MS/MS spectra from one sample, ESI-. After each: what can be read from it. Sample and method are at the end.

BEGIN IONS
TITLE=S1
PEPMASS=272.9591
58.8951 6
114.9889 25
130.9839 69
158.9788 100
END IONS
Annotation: Likely inorganic or metal-containing ion.

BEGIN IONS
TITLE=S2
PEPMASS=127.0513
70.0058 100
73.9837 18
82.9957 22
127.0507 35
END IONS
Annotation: Likely formula C5H8N2O2 ([M-H]-, ion C5H7N2O2-).

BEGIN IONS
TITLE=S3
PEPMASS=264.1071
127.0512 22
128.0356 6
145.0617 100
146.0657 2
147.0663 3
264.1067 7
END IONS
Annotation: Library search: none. No formula scored well. Fragments with one fitting formula: 145.0617 C5H9N2O3-, 127.0512 C5H7N2O2-.

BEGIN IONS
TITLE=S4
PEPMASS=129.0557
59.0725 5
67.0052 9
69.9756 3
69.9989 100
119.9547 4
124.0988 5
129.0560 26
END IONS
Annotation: Ion formula C6H9O3-; adduct and structure open. Some main peaks are unassigned, so the spectrum may be mixed.

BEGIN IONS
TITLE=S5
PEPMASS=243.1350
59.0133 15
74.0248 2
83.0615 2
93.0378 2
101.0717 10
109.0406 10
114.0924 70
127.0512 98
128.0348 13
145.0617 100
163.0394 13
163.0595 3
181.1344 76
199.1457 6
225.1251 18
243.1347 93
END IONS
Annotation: Tentatively isocaproylglutamine, CC(C)CCC(=O)NC(CCC(N)=O)C(=O)O or a related isomer (C11H20N2O4, [M-H]-).
Candidates for C11H20N2O4 [M-H]-, with the chance of each: 30% hexanoylglutamine, CCCCCC(=O)NC(CCC(N)=O)C(=O)O; 27% isocaproylglutamine, CC(C)CCC(=O)NC(CCC(N)=O)C(=O)O; 43% other
Peak assignments: 243.1347: precursor; 225.1251: C11H17N2O3-; 199.1457: C10H19N2O2-; 181.1344: C10H17N2O-; 145.0617: C5H9N2O3-; 128.0348: C5H6NO3-; 127.0512: C5H7N2O2-; 114.0924: C6H12NO-; 109.0406: C5H5N2O-; 101.0717: C4H9N2O-; 59.0133: C2H3O2-

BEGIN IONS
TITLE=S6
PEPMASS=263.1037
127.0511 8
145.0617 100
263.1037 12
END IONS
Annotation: Tentatively Phenylacetylglutamine, NC(=O)CCC(NC(=O)Cc1ccccc1)C(=O)O or a related isomer (C13H16N2O4, [M-H]-).
Candidates for C13H16N2O4 [M-H]-, with the chance of each: 21% Phenylacetylglutamine, NC(=O)CCC(NC(=O)Cc1ccccc1)C(=O)O; 79% other
Peak assignments: 263.1037: precursor; 145.0617: C5H9N2O3-; 127.0511: C5H7N2O2-

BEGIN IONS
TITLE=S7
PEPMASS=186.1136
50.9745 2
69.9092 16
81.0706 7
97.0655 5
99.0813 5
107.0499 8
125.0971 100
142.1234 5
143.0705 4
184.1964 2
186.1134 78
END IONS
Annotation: Tentatively 9-amino-9-oxononanoic acid, NC(=O)CCCCCCCC(=O)O (C9H17NO3, [M-H]-).
Candidates for C9H17NO3 [M-H]-, with the chance of each: 59% 9-amino-9-oxononanoic acid, NC(=O)CCCCCCCC(=O)O; 4% 8-amino-2-methyl-8-oxooctanoic acid, CC(CCCCCC(N)=O)C(=O)O; 37% other
Peak assignments: 186.1134: precursor; 143.0705: C7H11O3-; 142.1234: C8H16NO-; 125.0971: C8H13O-; 107.0499: C7H7O-; 99.0813: C6H11O-; 97.0655: C6H9O-; 81.0706: C6H9-

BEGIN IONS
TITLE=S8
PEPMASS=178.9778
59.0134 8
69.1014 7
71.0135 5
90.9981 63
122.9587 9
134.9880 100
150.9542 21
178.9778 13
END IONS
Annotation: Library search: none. No formula scored well. Precursor loses CO2 to 134.9880. Fragments with one fitting formula: 59.0134 C2H3O2-.

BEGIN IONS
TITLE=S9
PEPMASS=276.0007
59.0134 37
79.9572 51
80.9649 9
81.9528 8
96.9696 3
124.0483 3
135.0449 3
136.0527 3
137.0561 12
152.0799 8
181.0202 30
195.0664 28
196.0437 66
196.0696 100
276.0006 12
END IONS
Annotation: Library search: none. No formula scored well. Precursor loses SO3 to 196.0437. Fragments with one fitting formula: 59.0134 C2H3O2-.

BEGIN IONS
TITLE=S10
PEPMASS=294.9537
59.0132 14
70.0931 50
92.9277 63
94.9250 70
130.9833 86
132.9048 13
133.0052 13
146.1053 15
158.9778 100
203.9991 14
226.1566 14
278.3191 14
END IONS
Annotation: Likely inorganic or metal-containing ion.

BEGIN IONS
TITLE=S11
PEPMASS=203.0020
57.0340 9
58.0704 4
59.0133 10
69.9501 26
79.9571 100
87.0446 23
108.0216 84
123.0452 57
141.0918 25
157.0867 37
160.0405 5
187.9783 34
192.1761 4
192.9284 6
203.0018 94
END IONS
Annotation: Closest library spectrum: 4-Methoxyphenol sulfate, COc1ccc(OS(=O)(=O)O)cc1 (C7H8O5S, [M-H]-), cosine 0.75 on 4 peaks; too weak to name it. Candidate ion formulas, none certain: C7H7O5S- (score 0.93, explains 54%). The first would be C7H8O5S as [M-H]-. Under C7H7O5S-: fragments: 123.0452 C7H7O2-, 87.0446 C4H7O2-, 59.0133 C2H3O2-, 57.0340 C3H5O-. Precursor loses SO3 to 123.0452.

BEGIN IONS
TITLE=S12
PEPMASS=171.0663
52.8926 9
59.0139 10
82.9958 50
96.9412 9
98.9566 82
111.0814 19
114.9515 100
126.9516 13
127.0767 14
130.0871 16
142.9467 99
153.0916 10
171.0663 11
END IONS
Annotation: Likely formula C8H12O4 ([M-H]-, ion C8H11O4-). Some main peaks are unassigned, so the spectrum may be mixed.

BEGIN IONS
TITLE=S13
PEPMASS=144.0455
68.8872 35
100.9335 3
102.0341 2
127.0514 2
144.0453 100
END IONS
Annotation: Likely formula C9H7NO ([M-H]-, ion C9H6NO-).

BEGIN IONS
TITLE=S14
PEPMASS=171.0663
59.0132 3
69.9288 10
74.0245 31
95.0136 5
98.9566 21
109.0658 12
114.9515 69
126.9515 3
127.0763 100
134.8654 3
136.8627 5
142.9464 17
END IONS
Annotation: Likely formula C8H12O4 ([M-H]-, ion C8H11O4-). Some main peaks are unassigned, so the spectrum may be mixed.

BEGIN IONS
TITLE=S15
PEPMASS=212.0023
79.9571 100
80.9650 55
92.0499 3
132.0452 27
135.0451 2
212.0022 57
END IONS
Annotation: Tentatively Indoxyl sulfate, O=S(=O)(O)Oc1c[nH]c2ccccc12 (C8H7NO4S, [M-H]-).
Candidates for C8H7NO4S [M-H]-, with the chance of each: 65% Indoxyl sulfate, O=S(=O)(O)Oc1c[nH]c2ccccc12; 3% O=S(=O)(O)Oc1ccc2[nH]ccc2c1 (in silico); 32% other
Peak assignments: 212.0022: precursor; 132.0452: C8H6NO-; 80.9650: HO3S-
